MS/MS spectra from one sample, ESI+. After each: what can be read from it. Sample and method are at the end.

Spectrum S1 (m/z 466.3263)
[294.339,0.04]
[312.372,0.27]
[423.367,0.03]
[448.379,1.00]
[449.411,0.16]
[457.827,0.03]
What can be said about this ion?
The ion is C23H49NO6P+. This scan alone may not settle the call. Much of the strong signal is not assigned to this ion. tR 26.7 min.

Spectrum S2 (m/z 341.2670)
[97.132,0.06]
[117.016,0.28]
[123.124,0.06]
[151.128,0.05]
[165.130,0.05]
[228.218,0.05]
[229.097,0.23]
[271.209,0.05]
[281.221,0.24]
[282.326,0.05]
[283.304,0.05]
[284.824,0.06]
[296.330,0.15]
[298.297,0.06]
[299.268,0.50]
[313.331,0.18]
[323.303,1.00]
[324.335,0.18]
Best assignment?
Best ion formula, uncertain: C20H37O4+. Another ion of the same compound would help confirm this. tR 26.7 min.

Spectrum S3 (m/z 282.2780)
[95.085,0.02] (C7H11+)
[97.101,0.05] (C7H13+)
[100.075,0.02] (C5H10NO+)
[109.101,0.03] (C8H13+)
[111.116,0.04] (C8H15+)
[114.091,0.03] (C6H12NO+)
[121.101,0.02] (C9H13+)
[123.117,0.02] (C9H15+)
[125.096,0.02] (C8H13O+)
[128.107,0.03] (C7H14NO+)
[135.117,0.03] (C10H15+)
[142.122,0.02] (C8H16NO+)
[149.132,0.03] (C11H17+)
[163.147,0.02]
[170.153,0.02] (C10H20NO+)
[247.241,0.12] (C18H31+ loss of H2O + NH3)
[265.252,0.10] (C18H33O+ loss of NH3)
[282.278,1.00] (precursor)
Identity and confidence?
A weak lead: FA 18:1 amide, C18H35NO, [M+H]+. Confidence 0.61. tR 26.7 min.

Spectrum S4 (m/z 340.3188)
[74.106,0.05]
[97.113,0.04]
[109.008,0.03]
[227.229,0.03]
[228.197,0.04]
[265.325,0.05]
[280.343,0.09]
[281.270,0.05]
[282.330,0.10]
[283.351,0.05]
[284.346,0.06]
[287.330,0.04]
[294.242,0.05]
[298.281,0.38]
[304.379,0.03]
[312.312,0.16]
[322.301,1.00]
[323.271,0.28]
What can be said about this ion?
Best ion formula, uncertain: C21H42NO2+. This scan alone may not settle the call. tR 26.7 min.

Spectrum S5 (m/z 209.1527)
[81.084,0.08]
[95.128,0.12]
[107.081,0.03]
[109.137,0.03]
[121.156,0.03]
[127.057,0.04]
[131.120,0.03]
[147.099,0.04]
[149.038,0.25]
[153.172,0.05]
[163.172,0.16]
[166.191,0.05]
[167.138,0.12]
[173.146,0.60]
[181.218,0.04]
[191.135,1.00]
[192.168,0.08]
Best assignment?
The ion is C13H21O2+. This scan alone may not settle the call. Much of the strong signal is not assigned to this ion. tR 26.8 min.

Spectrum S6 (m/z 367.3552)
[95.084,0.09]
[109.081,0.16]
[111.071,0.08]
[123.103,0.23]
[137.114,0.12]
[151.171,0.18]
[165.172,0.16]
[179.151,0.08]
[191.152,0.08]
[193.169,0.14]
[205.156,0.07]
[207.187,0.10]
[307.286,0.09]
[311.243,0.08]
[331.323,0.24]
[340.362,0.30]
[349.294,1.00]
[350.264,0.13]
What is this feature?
Best ion formula, uncertain: C24H47O2+. Much of the strong signal is not assigned to this ion. tR 26.8 min.

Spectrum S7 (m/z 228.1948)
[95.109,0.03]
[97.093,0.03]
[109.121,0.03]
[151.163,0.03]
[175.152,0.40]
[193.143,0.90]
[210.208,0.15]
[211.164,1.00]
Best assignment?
Best ion formula, uncertain: C13H26NO2+. This scan alone may not settle the call. Much of the strong signal is not assigned to this ion. tR 26.9 min.

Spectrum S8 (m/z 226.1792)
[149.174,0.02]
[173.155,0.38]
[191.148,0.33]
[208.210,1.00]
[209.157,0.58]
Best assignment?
The ion is C13H24NO2+. This scan alone may not settle the call. Much of the strong signal is not assigned to this ion. tR 26.9 min.

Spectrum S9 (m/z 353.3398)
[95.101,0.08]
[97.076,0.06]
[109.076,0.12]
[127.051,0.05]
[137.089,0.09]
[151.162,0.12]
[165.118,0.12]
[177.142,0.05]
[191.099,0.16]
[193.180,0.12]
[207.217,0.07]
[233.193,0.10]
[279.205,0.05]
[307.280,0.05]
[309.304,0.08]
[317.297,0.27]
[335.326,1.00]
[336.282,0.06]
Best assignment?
The ion is C23H45O2+. This scan alone may not settle the call. tR 27.0 min.

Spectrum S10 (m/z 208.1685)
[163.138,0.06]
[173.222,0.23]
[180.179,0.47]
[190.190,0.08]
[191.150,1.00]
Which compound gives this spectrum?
The ion is C13H22NO+. This scan alone may not settle the call. Much of the strong signal is not assigned to this ion. tR 27.1 min.

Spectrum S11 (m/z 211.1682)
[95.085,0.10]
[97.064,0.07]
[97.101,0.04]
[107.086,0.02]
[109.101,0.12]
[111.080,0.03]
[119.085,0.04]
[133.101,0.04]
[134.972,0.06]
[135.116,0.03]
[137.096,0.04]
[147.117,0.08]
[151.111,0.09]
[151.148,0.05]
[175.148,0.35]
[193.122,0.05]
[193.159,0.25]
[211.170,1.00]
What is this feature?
Mass differences fit H2O to 193.159, 2 H2O to 175.148, C2H4O2 to 151.148. Tentative formulas, best first: C13H23O2+ (score 0.94, explains 76%). If C13H23O2+: assigned ions: 193.159 C13H21O+, 175.148 C13H19+, 151.148 C11H19+, 151.111 C10H15O+, 147.117 C11H15+, 137.096 C9H13O+, 135.116 C10H15+, 133.101 C10H13+, 111.080 C7H11O+, 109.101 C8H13+, 107.086 C8H11+, 97.101 C7H13+, 97.064 C6H9O+, 95.085 C7H11+. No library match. tR 27.1 min.

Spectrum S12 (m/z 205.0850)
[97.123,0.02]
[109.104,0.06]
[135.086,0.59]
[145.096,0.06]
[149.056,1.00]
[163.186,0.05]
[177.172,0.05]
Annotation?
The ion is C12H13O3+. This scan alone may not settle the call. Much of the strong signal is not assigned to this ion. tR 27.2 min.

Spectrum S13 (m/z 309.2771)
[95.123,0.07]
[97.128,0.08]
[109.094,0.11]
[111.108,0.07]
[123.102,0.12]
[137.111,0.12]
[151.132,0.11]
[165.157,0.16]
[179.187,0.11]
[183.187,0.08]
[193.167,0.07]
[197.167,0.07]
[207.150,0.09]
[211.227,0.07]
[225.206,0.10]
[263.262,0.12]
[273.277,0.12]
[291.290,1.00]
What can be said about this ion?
Best ion formula, uncertain: C20H37O2+. Much of the strong signal is not assigned to this ion. tR 27.2 min.

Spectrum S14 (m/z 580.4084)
[412.294,0.04]
[440.289,0.12] (C26H38N3O3+)
[496.352,1.00] (C30H46N3O3+ loss of C5H8O)
[524.347,0.02]
[580.409,0.15] (precursor)
What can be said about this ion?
Best ion formula, uncertain: C35H54N3O4+. Confidence 0.64. tR 27.2 min.

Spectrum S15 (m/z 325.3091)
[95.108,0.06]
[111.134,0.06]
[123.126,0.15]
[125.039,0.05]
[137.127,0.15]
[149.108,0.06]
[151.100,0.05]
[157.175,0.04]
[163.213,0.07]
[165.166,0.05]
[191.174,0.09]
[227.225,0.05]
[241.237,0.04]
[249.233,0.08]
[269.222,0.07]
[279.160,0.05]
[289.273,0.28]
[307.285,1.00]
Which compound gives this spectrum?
The ion is C21H41O2+. This scan alone may not settle the call. Much of the strong signal is not assigned to this ion. tR 27.3 min.

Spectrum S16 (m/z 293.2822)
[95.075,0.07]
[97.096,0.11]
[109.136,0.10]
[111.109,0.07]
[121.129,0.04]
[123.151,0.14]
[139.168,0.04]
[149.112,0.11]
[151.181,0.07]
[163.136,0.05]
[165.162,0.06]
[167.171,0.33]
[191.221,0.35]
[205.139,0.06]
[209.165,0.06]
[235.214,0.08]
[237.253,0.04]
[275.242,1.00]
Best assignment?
The ion is C20H37O+. This scan alone may not settle the call. Much of the strong signal is not assigned to this ion. tR 27.4 min.

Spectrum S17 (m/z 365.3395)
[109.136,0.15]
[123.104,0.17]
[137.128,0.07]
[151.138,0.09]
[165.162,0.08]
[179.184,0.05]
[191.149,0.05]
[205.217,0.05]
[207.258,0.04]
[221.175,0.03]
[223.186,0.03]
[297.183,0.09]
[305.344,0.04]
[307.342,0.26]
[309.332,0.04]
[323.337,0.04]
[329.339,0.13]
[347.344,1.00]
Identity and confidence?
The ion is C24H45O2+. This scan alone may not settle the call. Much of the strong signal is not assigned to this ion. tR 27.4 min.

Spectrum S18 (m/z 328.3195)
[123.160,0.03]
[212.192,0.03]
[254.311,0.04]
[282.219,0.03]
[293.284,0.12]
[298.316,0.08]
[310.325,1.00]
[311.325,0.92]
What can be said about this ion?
The ion is C20H42NO2+. Much of the strong signal is not assigned to this ion. tR 27.5 min.

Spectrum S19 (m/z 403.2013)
[291.077,0.49] (C15H16O4P+)
[346.164,0.09]
[347.140,1.00] (C19H24O4P+ loss of C4H8)
[403.202,0.79] (precursor)
What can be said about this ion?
Best ion formula, uncertain: C23H32O4P+. Confidence 0.67. tR 27.5 min.
Possible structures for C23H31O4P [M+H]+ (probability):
Cc1cc2c(c(C(C)(C)C)c1)OP(=O)(O)Oc1c(cc(C)cc1C(C)(C)C)C2, p=0.46
none of these, p=0.54

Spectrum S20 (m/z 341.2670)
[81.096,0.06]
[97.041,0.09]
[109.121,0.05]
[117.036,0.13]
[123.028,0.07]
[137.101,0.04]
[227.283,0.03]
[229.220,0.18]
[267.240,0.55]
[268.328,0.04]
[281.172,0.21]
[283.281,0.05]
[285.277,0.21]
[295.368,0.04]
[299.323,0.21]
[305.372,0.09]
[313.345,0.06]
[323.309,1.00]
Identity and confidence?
Best ion formula, uncertain: C20H37O4+. This scan alone may not settle the call. Much of the strong signal is not assigned to this ion. tR 27.7 min.

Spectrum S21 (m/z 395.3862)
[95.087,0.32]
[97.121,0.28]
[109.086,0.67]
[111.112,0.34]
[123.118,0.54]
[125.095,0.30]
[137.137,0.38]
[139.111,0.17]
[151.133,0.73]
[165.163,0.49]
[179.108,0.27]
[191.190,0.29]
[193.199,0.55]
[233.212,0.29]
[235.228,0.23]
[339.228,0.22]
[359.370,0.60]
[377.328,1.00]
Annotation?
The ion is C26H51O2+. This scan alone may not settle the call. Much of the strong signal is not assigned to this ion. tR 27.8 min.

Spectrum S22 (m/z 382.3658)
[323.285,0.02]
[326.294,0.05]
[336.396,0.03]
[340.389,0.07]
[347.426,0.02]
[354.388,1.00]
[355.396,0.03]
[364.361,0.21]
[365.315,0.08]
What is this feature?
Best ion formula, uncertain: C24H48NO2+. Much of the strong signal is not assigned to this ion. tR 27.8 min.

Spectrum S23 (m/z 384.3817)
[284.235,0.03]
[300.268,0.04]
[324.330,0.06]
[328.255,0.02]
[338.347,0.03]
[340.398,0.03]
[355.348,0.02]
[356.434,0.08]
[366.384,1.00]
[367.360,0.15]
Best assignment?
Best ion formula, uncertain: C24H50NO2+. Much of the strong signal is not assigned to this ion. tR 27.9 min.

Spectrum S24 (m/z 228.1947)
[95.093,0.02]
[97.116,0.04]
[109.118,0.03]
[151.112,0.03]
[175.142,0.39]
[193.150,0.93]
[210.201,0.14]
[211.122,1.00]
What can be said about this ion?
The ion is C13H26NO2+. This scan alone may not settle the call. Much of the strong signal is not assigned to this ion. tR 28.0 min.

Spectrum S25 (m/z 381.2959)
[95.085,0.25] (C7H11+)
[97.101,0.17] (C7H13+)
[109.101,0.33] (C8H13+)
[111.116,0.13] (C8H15+)
[121.101,0.08] (C9H13+)
[123.116,0.29] (C9H15+)
[126.127,0.05]
[135.117,0.08] (C10H15+)
[137.132,0.21] (C10H17+)
[149.132,0.07] (C11H17+)
[151.148,0.12] (C11H19+)
[163.147,0.06] (C12H19+)
[325.229,0.21]
[325.320,0.06]
[335.330,0.09]
[338.378,0.06]
[363.327,0.06]
[381.295,1.00] (precursor)
Best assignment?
Best ion formula, uncertain: C21H42NaO4+. Confidence 0.78. tR 28.0 min.

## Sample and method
Organism or sample type: Homo sapiens
MS platform: LTQ Orbitrap Velos
Material: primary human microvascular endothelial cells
Time: 24 h
Extract: MPLEx chloroform phase (lipids)
Method: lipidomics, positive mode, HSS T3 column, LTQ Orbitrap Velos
Treatment: icMERS-CoV infection
Data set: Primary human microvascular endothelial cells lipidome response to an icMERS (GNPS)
Keywords: omics, lipidomics, MERS-CoV
